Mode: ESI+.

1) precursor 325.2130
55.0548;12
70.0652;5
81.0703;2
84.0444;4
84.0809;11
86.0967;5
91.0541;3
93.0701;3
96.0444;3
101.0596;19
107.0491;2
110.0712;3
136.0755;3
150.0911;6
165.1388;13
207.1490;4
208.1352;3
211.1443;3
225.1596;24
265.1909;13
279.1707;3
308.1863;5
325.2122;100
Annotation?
Mass differences fit NH3 to 308.1863, C2H6O to 279.1707. Formula candidates: C17H29N2O4+ 0.84. Assuming C17H29N2O4+: main product ions: 308.1863 C17H26NO4+, 279.1707 C15H23N2O3+, 265.1909 C15H25N2O2+, 225.1596 C12H21N2O2+, 211.1443 C11H19N2O2+, 207.1490 C12H19N2O+, 165.1388 C10H17N2+, 150.0911 C9H12NO+, 136.0755 C8H10NO+, 107.0491 C7H7O+, 101.0596 C5H9O2+, 96.0444 C5H6NO+, 93.0701 C7H9+, 91.0541 C7H7+, 86.0967 C5H12N+, 84.0809 C5H10N+, 84.0444 C4H6NO+, 81.0703 C6H9+, 70.0652 C4H8N+, 55.0548 C4H7+. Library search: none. RT = 2.7 min

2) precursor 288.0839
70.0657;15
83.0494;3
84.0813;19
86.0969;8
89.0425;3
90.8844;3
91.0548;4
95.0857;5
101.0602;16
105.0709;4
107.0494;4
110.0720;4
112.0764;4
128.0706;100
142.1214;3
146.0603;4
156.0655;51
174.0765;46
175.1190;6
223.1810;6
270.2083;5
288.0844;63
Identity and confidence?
Formula candidates: C8H19NO8P+ 0.56; C13H15NNaO5+ 0.09. Assuming C8H19NO8P+: main product ions: 174.0765 C7H12NO4+, 156.0655 C7H10NO3+, 128.0706 C6H10NO2+, 105.0709 C8H9+, 101.0602 C5H9O2+, 95.0857 C7H11+, 86.0969 C5H12N+, 84.0813 C5H10N+, 70.0657 C4H8N+. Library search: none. RT = 2.7 min

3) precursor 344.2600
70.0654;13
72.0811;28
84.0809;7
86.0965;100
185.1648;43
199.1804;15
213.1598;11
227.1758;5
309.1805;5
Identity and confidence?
Small ions: 86.0965 C5H12N+, 84.0809 C5H10N+, 72.0811 C4H10N+, 70.0654 C4H8N+. Formula: undetermined. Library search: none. RT = 2.8 min

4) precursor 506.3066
70.0658;9 <C4H8N+>
72.0813;32 <C4H10N+>
81.0339;9 <C5H5O+>
84.0449;12 <C4H6NO+>
84.0810;24 <C5H10N+>
86.0966;90 <C5H12N+>
116.0709;10 <C5H10NO2+>
129.1029;11 <C6H13N2O+>
150.0920;32 <C9H12NO+>
153.0547;29 <C8H9O3+>
164.1076;30 <C10H14NO+>
167.0705;30 <C9H11O3+>
194.1178;15 <C11H16NO2+>
195.0653;33 <C10H11O4+>
198.1129;38 <C10H16NO3+>
212.1291;34 <C11H18NO3+>
216.1235;51 <C10H18NO4+>
230.1385;67 <C11H20NO4+>
263.1746;100 <C15H23N2O2+>
275.1763;11 <C16H23N2O2+>
291.1691;52
293.1862;31
303.1716;24
309.1808;9
311.1969;44 <C16H27N2O4+ (C7H17NO5 lost)>
422.2654;71 <C22H36N3O5+ (CH8O4 lost)>
434.2654;13 <C23H36N3O5+ (H8O4 lost)>
452.2741;12 <C23H38N3O6+ (3 H2O lost)>
Identity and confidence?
Best ion formula, uncertain: C23H44N3O9+. (p = 0.81). RT = 2.8 min

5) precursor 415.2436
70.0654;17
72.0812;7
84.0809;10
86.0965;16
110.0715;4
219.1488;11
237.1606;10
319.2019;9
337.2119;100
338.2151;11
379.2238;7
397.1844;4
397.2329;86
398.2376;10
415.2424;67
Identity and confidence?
Mass differences fit H2O to 397.2329. Formula candidates: C20H35N2O7+ 0.89. If right, neutral C20H34N2O7, [M+H]+. Assuming C20H35N2O7+: assigned ions: 397.2329 C20H33N2O6+, 379.2238 C20H31N2O5+, 337.2119 C18H29N2O4+, 319.2019 C18H27N2O3+, 237.1606 C13H21N2O2+, 219.1488 C13H19N2O+, 86.0965 C5H12N+, 84.0809 C5H10N+, 72.0812 C4H10N+, 70.0654 C4H8N+. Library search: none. RT = 2.8 min

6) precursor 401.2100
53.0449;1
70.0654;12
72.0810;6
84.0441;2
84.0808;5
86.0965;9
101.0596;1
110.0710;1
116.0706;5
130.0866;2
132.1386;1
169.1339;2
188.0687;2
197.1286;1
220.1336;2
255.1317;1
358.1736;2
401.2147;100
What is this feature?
Small ions: 169.1339 C9H17N2O+, 132.1386 C7H18NO+, 130.0866 C6H12NO2+, 116.0706 C5H10NO2+, 110.0710 C5H8N3+, 101.0596 C5H9O2+, 86.0965 C5H12N+, 84.0808 C5H10N+, 84.0441 C4H6NO+, 72.0810 C4H10N+, 70.0654 C4H8N+. Formula candidates: C19H33N2O5S+ 0.41. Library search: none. RT = 2.9 min

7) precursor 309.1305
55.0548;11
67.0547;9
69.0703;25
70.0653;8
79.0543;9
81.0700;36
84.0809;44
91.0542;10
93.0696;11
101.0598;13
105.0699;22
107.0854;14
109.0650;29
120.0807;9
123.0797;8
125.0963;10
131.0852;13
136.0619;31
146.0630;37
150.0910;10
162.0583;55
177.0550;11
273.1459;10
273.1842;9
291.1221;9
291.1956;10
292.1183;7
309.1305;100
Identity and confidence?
Small ions: 136.0619 C5H6N5+, 131.0852 C10H11+, 125.0963 C8H13O+, 120.0807 C8H10N+, 109.0650 C7H9O+, 107.0854 C8H11+, 105.0699 C8H9+, 101.0598 C5H9O2+, 93.0696 C7H9+, 91.0542 C7H7+, 84.0809 C5H10N+, 81.0700 C6H9+, 79.0543 C6H7+, 70.0653 C4H8N+, 69.0703 C5H9+, 67.0547 C5H7+, 55.0548 C4H7+. Formula: undetermined. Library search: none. RT = 2.9 min

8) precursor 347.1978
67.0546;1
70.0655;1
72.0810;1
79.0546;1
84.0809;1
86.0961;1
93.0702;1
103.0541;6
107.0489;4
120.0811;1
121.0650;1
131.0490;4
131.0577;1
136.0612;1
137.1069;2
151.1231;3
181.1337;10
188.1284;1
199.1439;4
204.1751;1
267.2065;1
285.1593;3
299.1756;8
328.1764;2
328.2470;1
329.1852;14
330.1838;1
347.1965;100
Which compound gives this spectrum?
Formula candidates: C19H27N2O4+ 0.64. If right, neutral C19H26N2O4, [M+H]+. Assuming C19H27N2O4+: peaks explained: 329.1852 C19H25N2O3+, 299.1756 C18H23N2O2+, 285.1593 C17H21N2O2+, 204.1751 C14H22N+, 199.1439 C10H19N2O2+, 188.1284 C9H18NO3+, 181.1337 C10H17N2O+, 151.1231 C9H15N2+, 137.1069 C8H13N2+, 136.0612 C4H10NO4+, 131.0490 C9H7O+, 121.0650 C8H9O+, 120.0811 C8H10N+, 107.0489 C7H7O+, 103.0541 C8H7+, 93.0702 C7H9+, 86.0961 C5H12N+, 84.0809 C5H10N+, 79.0546 C6H7+, 72.0810 C4H10N+, 70.0655 C4H8N+, 67.0546 C5H7+. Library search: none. RT = 2.9 min

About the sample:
Sample origin: Mus musculus
Instrument: Q Exactive
Treatment: MV
Sleep: sleep deprivation
Latitude and longitude as deposited: 42.06 N, 87.67 W
Strain: C57BL/6N
Extract: methanol-water (1:1)
Method: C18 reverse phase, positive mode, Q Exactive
Time: necropsy
Material: stool
Data set: ONR Primary - Stool
Keywords: sleep, GNPS, ONR, Stool, Metabolomics
Repository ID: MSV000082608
